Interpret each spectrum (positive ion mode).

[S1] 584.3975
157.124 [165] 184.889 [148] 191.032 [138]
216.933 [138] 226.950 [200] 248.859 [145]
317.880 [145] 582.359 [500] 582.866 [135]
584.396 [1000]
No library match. Formula: undetermined. RT 568 s.

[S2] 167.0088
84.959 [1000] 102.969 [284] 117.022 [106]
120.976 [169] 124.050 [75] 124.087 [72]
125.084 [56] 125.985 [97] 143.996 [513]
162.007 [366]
Likely inorganic or metal-containing ion. (p = 0.80). RT 84 s.

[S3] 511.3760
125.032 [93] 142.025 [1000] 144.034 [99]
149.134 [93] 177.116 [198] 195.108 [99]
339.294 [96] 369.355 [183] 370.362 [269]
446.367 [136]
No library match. Formula: undetermined. RT 404 s.

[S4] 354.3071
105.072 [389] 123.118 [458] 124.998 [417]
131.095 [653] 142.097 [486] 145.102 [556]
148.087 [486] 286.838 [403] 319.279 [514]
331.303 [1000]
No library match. Formula: undetermined. RT 404 s.

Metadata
Acquired on: impact
Study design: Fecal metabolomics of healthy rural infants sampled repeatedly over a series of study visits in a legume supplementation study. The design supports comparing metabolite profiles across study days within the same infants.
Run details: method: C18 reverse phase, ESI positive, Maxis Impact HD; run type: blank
Title: Malawi Legume Study
